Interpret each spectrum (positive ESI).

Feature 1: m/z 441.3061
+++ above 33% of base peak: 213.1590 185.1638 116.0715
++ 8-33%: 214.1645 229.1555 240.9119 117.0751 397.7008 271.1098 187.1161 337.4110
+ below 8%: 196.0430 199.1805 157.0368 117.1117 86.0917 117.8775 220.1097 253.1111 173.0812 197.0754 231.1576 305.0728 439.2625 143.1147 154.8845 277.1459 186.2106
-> Ion C22H41N4O5+, likely [M+H]+ of C22H40N4O5; structure open. This scan alone may not settle the call. Confidence 0.89. It comes off at 3.5 min.
Assigned peaks: m/z 229.1555 C11H21N2O3+; m/z 213.1590 C11H21N2O2+; m/z 199.1805 C11H23N2O+; m/z 185.1638 C10H21N2O+; m/z 117.1117 C4H13N4+; m/z 116.0715 C5H10NO2+

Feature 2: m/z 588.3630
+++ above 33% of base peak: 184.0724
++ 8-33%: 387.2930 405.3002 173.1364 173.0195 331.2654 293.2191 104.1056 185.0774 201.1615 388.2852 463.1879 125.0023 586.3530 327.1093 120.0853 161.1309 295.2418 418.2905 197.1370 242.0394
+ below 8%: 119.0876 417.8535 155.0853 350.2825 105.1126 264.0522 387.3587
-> Tentatively the lipid PC 22:3 (C30H54NO8P, [M+H]+). This scan alone may not settle the call. Confidence 0.66. It comes off at 5.6 min.
Assigned peaks: m/z 405.3002 C25H41O4+; m/z 388.2852 C24H38NO3+; m/z 387.3587 C27H47O+; m/z 350.2825 C18H41NO3P+; m/z 331.2654 C22H35O2+; m/z 201.1615 C15H21+; m/z 184.0724 C5H15NO4P+; m/z 173.0195 C3H10O6P+; m/z 161.1309 C12H17+; m/z 155.0853 C12H11+; m/z 104.1056 C5H14NO+

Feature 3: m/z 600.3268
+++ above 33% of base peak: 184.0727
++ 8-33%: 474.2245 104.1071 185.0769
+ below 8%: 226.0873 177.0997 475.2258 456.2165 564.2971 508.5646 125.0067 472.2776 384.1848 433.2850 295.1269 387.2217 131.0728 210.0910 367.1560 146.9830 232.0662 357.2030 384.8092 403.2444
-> Best ion formula, uncertain: C30H51NO9P+. Confidence 0.54. It comes off at 5.5 min.
Assigned peaks: m/z 474.2245 C22H37NO8P+; m/z 472.2776 C24H43NO6P+; m/z 456.2165 C22H35NO7P+; m/z 433.2850 C26H42O3P+; m/z 226.0873 C14H12NO2+; m/z 184.0727 C5H15NO4P+; m/z 146.9830 C4H4O4P+; m/z 125.0067 C2H5O6+; m/z 104.1071 C5H14NO+

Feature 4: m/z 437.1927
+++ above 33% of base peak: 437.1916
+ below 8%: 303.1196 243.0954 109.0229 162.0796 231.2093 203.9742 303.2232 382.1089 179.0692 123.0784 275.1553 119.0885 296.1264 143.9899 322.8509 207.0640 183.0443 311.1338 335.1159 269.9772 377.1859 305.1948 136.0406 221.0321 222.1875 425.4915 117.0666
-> Best ion formula, uncertain: C24H30NaO6+. This ion alone may not settle the call. It comes off at 5.7 min.

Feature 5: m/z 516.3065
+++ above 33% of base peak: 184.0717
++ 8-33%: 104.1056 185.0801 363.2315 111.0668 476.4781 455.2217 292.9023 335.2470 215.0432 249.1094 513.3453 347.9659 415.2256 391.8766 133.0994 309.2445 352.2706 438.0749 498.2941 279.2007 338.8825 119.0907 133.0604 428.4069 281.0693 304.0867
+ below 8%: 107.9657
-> Tentatively the lipid LPC 18:4 (C26H46NO7P, [M+H]+). This scan alone may not settle the call. Confidence 0.51. It comes off at 5.6 min.
Assigned peaks: m/z 498.2941 C26H45NO6P+; m/z 415.2256 C21H36O6P+; m/z 309.2445 C19H33O3+; m/z 249.1094 C14H17O4+; m/z 185.0801 C9H13O4+; m/z 184.0717 C5H15NO4P+; m/z 133.0994 C10H13+; m/z 104.1056 C5H14NO+

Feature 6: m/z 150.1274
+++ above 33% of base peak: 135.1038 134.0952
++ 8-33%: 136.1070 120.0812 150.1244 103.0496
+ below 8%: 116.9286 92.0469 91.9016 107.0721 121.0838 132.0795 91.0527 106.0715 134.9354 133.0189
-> Best ion formula, uncertain: C10H16N+. This scan alone may not settle the call. Confidence 0.73. It comes off at 1.0 min.
Assigned peaks: m/z 134.0952 C9H12N+; m/z 120.0812 C8H10N+; m/z 91.0527 C7H7+

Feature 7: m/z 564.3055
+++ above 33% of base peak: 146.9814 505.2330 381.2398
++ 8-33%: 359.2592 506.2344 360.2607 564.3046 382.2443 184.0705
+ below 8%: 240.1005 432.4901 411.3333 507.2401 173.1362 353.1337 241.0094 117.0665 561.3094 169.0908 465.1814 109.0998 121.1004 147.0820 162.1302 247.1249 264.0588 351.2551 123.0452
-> Likely the lipid LPC 20:5 (C28H48NO7P, [M+Na]+). Confidence 0.79. It comes off at 5.8 min.
Assigned peaks: m/z 564.3046 C28H48NNaO7P+ precursor; m/z 505.2330 C25H39NaO7P+; m/z 351.2551 C21H35O4+; m/z 147.0820 C10H11O+; m/z 146.9814 C2H5NaO4P+; m/z 123.0452 C7H7O2+

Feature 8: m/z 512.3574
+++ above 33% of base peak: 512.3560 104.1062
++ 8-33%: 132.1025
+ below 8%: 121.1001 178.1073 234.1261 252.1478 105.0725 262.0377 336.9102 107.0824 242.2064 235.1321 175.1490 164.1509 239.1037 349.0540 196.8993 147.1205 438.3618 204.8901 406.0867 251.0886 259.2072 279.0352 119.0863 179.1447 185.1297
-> Tentatively LDGCC 18:3, CCC=CCC=CCC=CCCCCCCCC(=O)OCC(O)COC(OCC[N+](C)(C)C)C(=O)[O-] or a related isomer (C28H49NO7, [M+H]+). Confidence 0.57. It comes off at 5.9 min.
Assigned peaks: m/z 512.3560 C28H50NO7+ precursor; m/z 438.3618 C26H48NO4+; m/z 259.2072 C18H27O+; m/z 251.0886 C13H15O5+; m/z 235.1321 C14H19O3+; m/z 234.1261 C17H16N+; m/z 179.1447 C12H19O+; m/z 178.1073 C7H16NO4+; m/z 175.1490 C13H19+; m/z 132.1025 C6H14NO2+; m/z 121.1001 C9H13+; m/z 119.0863 C9H11+; m/z 104.1062 C5H14NO+
Possible structures for C28H49NO7 [M+H]+ (probability): LDGCC 18:3, CCC=CCC=CCC=CCCCCCCCC(=O)OCC(O)COC(OCC[N+](C)(C)C)C(=O)[O-] 0.40; none of these 0.60

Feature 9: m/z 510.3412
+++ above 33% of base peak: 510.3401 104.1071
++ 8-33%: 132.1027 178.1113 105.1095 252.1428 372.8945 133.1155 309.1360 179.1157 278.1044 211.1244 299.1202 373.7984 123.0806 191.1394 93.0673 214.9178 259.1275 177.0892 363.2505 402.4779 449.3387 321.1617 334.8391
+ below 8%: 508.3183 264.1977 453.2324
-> Best ion formula, uncertain: C28H48NO7+. Confidence 0.57. It comes off at 5.6 min.
Assigned peaks: m/z 510.3401 C28H48NO7+ precursor; m/z 363.2505 C22H35O4+; m/z 309.1360 C16H21O6+; m/z 278.1044 C14H16NO5+; m/z 264.1977 C16H26NO2+; m/z 252.1428 C10H22NO6+; m/z 177.0892 C11H13O2+; m/z 132.1027 C6H14NO2+; m/z 123.0806 C8H11O+; m/z 104.1071 C5H14NO+

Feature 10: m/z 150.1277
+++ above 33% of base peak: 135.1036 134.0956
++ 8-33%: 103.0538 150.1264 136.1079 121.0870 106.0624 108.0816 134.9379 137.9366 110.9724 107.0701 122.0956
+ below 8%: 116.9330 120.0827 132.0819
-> Best ion formula, uncertain: C10H16N+. This scan alone may not settle the call. Confidence 0.83. It comes off at 1.6 min.
Assigned peaks: m/z 150.1264 C10H16N+ precursor; m/z 134.0956 C9H12N+; m/z 122.0956 C8H12N+; m/z 108.0816 C7H10N+

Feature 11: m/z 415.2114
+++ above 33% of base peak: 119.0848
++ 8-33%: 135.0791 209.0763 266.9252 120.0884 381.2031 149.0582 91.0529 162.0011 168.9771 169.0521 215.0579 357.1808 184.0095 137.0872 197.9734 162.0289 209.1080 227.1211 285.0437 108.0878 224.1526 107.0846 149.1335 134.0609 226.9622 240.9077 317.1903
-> Best ion formula, uncertain: C24H31O6+. Some main peaks are unassigned, so the spectrum may be mixed. It comes off at 5.7 min.

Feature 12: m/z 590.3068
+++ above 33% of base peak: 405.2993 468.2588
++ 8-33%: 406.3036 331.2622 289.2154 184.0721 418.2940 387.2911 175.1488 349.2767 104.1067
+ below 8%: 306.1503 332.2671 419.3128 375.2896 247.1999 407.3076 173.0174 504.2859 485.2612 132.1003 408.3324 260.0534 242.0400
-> Likely the lipid PS 22:3 (C28H48NO10P, [M+H]+). Confidence 0.84. It comes off at 5.5 min.
Assigned peaks: m/z 419.3128 C26H43O4+; m/z 418.2940 C25H40NO4+; m/z 405.2993 C25H41O4+; m/z 387.2911 C25H39O3+; m/z 375.2896 C24H39O3+; m/z 331.2622 C22H35O2+; m/z 306.1503 C20H20NO2+; m/z 289.2154 C19H29O2+; m/z 242.0400 C6H13NO7P+; m/z 184.0721 C5H15NO4P+; m/z 175.1488 C13H19+; m/z 132.1003 C6H14NO2+; m/z 104.1067 C5H14NO+

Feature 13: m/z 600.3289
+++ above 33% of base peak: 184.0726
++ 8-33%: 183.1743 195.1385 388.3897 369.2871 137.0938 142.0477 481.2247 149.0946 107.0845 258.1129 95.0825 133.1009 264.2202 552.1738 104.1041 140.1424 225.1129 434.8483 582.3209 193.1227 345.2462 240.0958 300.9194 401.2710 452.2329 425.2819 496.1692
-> Best ion formula, uncertain: C30H51NO9P+. Confidence 0.77. It comes off at 5.0 min.
Assigned peaks: m/z 582.3209 C30H49NO8P+; m/z 425.2819 C24H42O4P+; m/z 388.3897 C27H50N+; m/z 345.2462 C22H33O3+; m/z 225.1129 C12H17O4+; m/z 195.1385 C12H19O2+; m/z 193.1227 C12H17O2+; m/z 184.0726 C5H15NO4P+; m/z 183.1743 C12H23O+; m/z 149.0946 C10H13O+; m/z 140.1424 C9H18N+; m/z 133.1009 C10H13+; m/z 107.0845 C8H11+

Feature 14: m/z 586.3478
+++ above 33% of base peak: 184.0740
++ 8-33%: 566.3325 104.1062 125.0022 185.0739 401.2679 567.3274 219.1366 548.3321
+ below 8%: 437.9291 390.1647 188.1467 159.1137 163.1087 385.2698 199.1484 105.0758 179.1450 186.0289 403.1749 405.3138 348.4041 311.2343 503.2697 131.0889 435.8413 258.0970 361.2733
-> Ion C30H53NO8P+, likely [M+H]+ of C30H52NO8P; structure open. Confidence 0.74. It comes off at 5.4 min.
Assigned peaks: m/z 548.3321 C27H51NO8P+; m/z 390.1647 C17H29NO7P+; m/z 361.2733 C23H37O3+; m/z 219.1366 C14H19O2+; m/z 199.1484 C15H19+; m/z 179.1450 C12H19O+; m/z 104.1062 C5H14NO+

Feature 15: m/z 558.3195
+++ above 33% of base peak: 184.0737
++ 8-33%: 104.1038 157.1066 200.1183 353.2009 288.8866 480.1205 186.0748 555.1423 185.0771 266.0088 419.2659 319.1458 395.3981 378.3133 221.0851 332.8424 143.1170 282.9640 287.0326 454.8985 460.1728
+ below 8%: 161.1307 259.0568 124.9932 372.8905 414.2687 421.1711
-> Best ion formula, uncertain: C28H49NO8P+. Confidence 0.57. It comes off at 5.2 min.
Assigned peaks: m/z 186.0748 C8H12NO4+; m/z 161.1307 C12H17+

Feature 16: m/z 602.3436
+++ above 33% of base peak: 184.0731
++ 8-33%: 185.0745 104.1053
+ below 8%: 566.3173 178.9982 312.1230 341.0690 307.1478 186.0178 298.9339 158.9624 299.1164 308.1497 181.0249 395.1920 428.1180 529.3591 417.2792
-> Tentatively the lipid PC 22:4;O (C30H52NO9P, [M+H]+). Confidence 0.57. It comes off at 5.5 min.
Assigned peaks: m/z 566.3173 C30H49NO7P+; m/z 308.1497 C16H22NO5+; m/z 184.0731 C5H15NO4P+; m/z 181.0249 C5H10O5P+; m/z 104.1053 C5H14NO+

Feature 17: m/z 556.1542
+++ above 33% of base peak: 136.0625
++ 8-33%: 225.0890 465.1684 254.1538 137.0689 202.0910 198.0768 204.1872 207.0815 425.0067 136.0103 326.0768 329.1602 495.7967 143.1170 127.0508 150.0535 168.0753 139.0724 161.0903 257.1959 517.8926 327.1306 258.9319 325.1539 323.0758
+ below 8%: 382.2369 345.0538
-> Best ion formula, uncertain: C20H27N7O10P+. Confidence 0.57. It comes off at 2.7 min.
Assigned peaks: m/z 143.1170 C7H15N2O+
Possible structures for C20H26N7O10P [M+H]+ (probability): Cc1cn(C2CC(OP(=O)(O)OCC3OC(n4cnc5c(N)ncnc54)CC3O)C(CO)O2)c(=O)[nH]c1=O 0.45; none of these 0.55

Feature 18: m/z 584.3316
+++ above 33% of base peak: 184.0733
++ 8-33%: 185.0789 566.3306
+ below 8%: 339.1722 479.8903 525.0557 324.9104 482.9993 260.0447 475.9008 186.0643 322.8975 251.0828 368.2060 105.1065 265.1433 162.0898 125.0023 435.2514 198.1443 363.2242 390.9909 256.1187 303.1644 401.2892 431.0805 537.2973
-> Tentatively the lipid PC 22:4;O (C30H52NO9P, [M+H-H2O]+). This scan alone may not settle the call. Confidence 0.50. It comes off at 5.3 min.
Assigned peaks: m/z 566.3306 C30H49NO7P+; m/z 537.2973 C29H46O7P+; m/z 339.1722 C18H28O4P+; m/z 265.1433 C15H21O4+; m/z 256.1187 C12H18NO5+; m/z 184.0733 C5H15NO4P+; m/z 162.0898 C10H12NO+

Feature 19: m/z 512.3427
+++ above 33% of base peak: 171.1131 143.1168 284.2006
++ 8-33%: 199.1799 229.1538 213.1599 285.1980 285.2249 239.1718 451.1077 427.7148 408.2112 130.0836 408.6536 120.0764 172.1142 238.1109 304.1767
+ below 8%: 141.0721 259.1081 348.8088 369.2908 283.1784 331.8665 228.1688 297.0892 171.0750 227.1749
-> Ion C25H46N5O6+, likely [M+H]+ of C25H45N5O6; structure open. This scan alone may not settle the call. Confidence 0.82. It comes off at 3.6 min.
Assigned peaks: m/z 369.2908 C24H37N2O+; m/z 304.1767 C14H26NO6+; m/z 283.1784 C13H23N4O3+; m/z 259.1081 C14H15N2O3+; m/z 239.1718 C8H23N4O4+; m/z 238.1109 C13H12N5+; m/z 229.1538 C11H21N2O3+; m/z 228.1688 C11H22N3O2+; m/z 227.1749 C12H23N2O2+; m/z 213.1599 C11H21N2O2+; m/z 199.1799 C11H23N2O+; m/z 171.1131 C8H15N2O2+; m/z 143.1168 C7H15N2O+; m/z 120.0764 C3H10N3O2+

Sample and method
Source: Acropora yongei
Instrument: maXis
Run details: material: coral tissue extract; extract: 70% methanol; method: C18 UPLC, positive ESI, maXis Q-TOF
Study: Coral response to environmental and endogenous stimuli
Tags: coral, bleaching, growth, ontogeny
Repository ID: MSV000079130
